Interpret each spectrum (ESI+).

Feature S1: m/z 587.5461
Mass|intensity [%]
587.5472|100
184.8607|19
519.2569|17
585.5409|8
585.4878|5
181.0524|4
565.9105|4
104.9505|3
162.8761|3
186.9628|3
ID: Likely inorganic or metal-containing ion. This scan alone may not settle the call. Confidence 0.78. tR 420 s.

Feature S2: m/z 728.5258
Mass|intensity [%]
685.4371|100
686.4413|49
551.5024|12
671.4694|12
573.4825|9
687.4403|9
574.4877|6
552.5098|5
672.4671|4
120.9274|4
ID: Best ion formula, uncertain: C38H76NNaO8P+. Another ion of the same compound would help confirm this. Some main peaks are unassigned, so the spectrum may be mixed. tR 421 s.

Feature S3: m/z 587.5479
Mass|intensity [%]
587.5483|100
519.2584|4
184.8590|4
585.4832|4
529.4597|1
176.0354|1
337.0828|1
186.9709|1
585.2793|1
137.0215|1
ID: Likely inorganic or metal-containing ion. This scan alone may not settle the call. Confidence 0.78. tR 428 s.

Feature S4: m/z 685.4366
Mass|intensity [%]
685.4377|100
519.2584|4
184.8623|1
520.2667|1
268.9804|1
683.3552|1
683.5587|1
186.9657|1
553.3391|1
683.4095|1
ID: Best ion formula, uncertain: C42H63NaO4P+. Another ion of the same compound would help confirm this. tR 433 s.

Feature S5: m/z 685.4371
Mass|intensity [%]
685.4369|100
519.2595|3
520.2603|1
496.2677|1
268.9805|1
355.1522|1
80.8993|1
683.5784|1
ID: [M+Na]+ of C42H63O4P; best candidate, uncertain: Tris(2,4-di-tert-butylphenyl)phosphate, CC(C)(C)c1ccc(OP(=O)(Oc2ccc(C(C)(C)C)cc2C(C)(C)C)Oc2ccc(C(C)(C)C)cc2C(C)(C)C)c(C(C)(C)C)c1. Class: Organic phosphoric acids and derivatives. Another ion of the same compound would help confirm this. Confidence 0.69. tR 435 s.
Fragment ions: 685.4369 C42H63NaO4P+ precursor; 519.2595 C30H41NaO4P+ (C12H22 lost)

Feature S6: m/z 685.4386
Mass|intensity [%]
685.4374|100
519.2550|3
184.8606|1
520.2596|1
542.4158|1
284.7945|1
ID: Best ion formula, uncertain: C42H63NaO4P+. Another ion of the same compound would help confirm this. tR 436 s.

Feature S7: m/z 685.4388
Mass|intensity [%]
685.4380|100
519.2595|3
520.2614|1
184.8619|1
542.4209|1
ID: Best ion formula, uncertain: C42H63NaO4P+. Another ion of the same compound would help confirm this. Confidence 0.73. tR 438 s.
Fragment ions: 685.4380 C42H63NaO4P+ precursor; 519.2595 C30H41NaO4P+ (C12H22 lost)

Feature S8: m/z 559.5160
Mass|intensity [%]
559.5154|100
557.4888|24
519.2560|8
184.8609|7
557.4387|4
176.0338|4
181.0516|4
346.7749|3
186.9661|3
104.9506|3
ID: Likely inorganic or metal-containing ion. This scan alone may not settle the call. Confidence 0.78. tR 451 s.

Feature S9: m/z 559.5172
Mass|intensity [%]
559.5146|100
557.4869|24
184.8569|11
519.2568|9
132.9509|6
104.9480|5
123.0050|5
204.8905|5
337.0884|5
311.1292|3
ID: Likely inorganic or metal-containing ion. This scan alone may not settle the call. Confidence 0.74. tR 454 s.

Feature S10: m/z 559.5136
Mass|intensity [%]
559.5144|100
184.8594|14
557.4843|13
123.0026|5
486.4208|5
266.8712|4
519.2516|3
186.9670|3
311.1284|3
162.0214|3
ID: Likely inorganic or metal-containing ion. This scan alone may not settle the call. Confidence 0.71. tR 456 s.

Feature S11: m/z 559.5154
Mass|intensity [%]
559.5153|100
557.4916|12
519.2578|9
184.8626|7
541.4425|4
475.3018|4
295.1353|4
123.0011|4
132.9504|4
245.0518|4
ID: Likely inorganic or metal-containing ion. This scan alone may not settle the call. Confidence 0.76. tR 458 s.

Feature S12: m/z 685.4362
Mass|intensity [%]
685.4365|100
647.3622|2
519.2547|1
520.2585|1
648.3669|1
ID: Best ion formula, uncertain: C42H63NaO4P+. Another ion of the same compound would help confirm this. tR 470 s.

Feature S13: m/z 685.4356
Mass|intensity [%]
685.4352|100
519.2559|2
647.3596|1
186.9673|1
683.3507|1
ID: Best ion formula, uncertain: C42H63NaO4P+. Another ion of the same compound would help confirm this. tR 472 s.

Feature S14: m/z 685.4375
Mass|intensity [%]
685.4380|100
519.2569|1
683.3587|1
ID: Best ion formula, uncertain: C42H63NaO4P+. Another ion of the same compound would help confirm this. tR 478 s.

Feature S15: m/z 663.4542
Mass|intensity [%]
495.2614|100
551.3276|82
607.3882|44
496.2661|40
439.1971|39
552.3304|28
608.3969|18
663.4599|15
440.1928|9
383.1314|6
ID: Best ion formula, uncertain: C42H64O4P+. Another ion of the same compound would help confirm this. tR 503 s.

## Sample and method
Organism: Pseudomonas fluorescens
Acquired on: impact HD
Medium: DSMZ medium 1
Strain: DSM 106121
Extract: methanol
Setting: growth temperature 30 C
Dataset: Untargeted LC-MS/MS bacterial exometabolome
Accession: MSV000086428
